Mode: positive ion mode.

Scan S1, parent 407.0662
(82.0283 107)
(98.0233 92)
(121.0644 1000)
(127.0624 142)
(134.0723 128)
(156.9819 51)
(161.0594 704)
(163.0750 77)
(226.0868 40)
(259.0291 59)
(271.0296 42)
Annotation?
Low-mass fragments fit 121.0644 C8H9O+, 98.0233 C4H4NO2+, 82.0283 C4H4NO+. Eluted at 547 s.

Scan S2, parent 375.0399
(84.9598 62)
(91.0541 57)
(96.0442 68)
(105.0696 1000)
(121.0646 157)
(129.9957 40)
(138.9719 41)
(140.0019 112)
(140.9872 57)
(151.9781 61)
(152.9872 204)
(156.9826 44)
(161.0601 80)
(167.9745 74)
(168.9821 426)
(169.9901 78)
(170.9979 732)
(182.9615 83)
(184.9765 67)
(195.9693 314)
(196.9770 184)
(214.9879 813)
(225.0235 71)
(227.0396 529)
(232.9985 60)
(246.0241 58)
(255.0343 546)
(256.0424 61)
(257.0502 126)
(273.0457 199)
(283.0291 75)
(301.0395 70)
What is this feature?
Low-mass fragments fit 121.0646 C8H9O+, 105.0696 C8H9+, 96.0442 C5H6NO+, 91.0541 C7H7+. Eluted at 546 s.

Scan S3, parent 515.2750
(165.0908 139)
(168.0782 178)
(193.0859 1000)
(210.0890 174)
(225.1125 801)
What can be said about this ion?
Best ion formula, uncertain: C28H39N2O7+. Eluted at 540 s.

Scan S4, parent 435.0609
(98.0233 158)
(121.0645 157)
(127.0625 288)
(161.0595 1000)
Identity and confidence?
Formula candidates: C17H15N4O8S+ (score 0.54, explains 97%). Low-mass fragments fit 121.0645 C8H9O+, 98.0233 C4H4NO2+. Eluted at 548 s.

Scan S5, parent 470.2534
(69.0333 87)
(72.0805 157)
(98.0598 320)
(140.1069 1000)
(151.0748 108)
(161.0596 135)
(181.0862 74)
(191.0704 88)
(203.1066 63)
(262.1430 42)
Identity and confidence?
Formula candidates: C27H36NO6+ (score 0.86, explains 86%). Low-mass fragments fit 140.1069 C8H14NO+, 98.0598 C5H8NO+, 72.0805 C4H10N+, 69.0333 C4H5O+. Eluted at 552 s.

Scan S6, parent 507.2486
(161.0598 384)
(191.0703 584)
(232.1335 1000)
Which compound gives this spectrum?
Best ion formula, uncertain: C29H35N2O6+. Eluted at 542 s.

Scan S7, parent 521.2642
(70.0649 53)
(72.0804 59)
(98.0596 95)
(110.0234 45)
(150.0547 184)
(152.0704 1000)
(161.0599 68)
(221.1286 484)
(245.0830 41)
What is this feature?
Best ion formula, uncertain: C30H37N2O6+. Eluted at 551 s.

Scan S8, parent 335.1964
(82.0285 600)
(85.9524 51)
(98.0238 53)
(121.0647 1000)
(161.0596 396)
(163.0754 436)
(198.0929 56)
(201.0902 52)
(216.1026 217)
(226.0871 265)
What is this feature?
Likely formula C18H26N2O4 ([M+H]+, ion C18H27N2O4+). Eluted at 546 s.

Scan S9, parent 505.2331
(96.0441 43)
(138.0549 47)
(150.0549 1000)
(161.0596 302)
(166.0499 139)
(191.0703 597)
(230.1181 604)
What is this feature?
Best ion formula, uncertain: C29H33N2O6+. Eluted at 545 s.

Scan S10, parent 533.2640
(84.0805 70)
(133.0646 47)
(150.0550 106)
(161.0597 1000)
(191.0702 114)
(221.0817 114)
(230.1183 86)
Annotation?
Best ion formula, uncertain: C31H37N2O6+. Eluted at 553 s.

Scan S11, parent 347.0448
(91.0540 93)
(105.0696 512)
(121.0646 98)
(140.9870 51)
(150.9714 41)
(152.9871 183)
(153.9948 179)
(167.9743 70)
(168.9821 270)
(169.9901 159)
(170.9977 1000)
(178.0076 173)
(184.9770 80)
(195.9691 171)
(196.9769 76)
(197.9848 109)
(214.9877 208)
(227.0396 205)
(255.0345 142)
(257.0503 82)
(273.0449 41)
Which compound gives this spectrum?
Likely iron adduct ion: FeC15H17NO5+. Eluted at 546 s.

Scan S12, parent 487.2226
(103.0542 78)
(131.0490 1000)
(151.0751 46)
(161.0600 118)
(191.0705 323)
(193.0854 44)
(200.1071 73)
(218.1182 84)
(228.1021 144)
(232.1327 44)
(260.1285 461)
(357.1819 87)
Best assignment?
Best ion formula, uncertain: C29H31N2O5+. Eluted at 541 s.

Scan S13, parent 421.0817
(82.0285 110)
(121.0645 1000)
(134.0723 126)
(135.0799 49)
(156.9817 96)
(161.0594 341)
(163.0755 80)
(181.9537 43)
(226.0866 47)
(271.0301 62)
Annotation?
Formula candidates: C17H17N4O7S+ (score 0.45, explains 86%). Low-mass fragments fit 121.0645 C8H9O+, 82.0285 C4H4NO+. Eluted at 548 s.

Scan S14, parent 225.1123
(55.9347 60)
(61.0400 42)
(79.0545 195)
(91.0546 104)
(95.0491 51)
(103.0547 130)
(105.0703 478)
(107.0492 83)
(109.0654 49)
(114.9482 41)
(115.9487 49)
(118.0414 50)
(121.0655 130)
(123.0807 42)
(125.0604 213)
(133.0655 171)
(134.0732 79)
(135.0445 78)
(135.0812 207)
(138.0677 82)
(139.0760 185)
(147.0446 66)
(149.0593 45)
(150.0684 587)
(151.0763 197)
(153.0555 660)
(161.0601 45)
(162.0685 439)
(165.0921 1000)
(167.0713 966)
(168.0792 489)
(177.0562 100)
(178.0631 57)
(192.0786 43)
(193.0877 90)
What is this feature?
Best ion formula, uncertain: C12H17O4+. This spectrum alone may not be enough to confirm it. Eluted at 540 s.

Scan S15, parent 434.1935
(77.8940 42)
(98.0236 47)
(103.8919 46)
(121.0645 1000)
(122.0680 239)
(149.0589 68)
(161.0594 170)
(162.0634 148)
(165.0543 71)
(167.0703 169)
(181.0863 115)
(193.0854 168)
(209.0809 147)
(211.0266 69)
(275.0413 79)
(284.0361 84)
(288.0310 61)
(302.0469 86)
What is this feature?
Low-mass fragments fit 167.0703 C9H11O3+, 121.0645 C8H9O+. Eluted at 545 s.

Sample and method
Organism: Piper
Mass spectrometer: Orbitrap ID-X
Preparation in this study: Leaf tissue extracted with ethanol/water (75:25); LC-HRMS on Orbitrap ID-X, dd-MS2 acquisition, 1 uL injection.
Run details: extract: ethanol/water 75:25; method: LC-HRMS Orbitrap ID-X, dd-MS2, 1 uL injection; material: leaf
Title: Piper Plants LC-HRMS Screening
Tags: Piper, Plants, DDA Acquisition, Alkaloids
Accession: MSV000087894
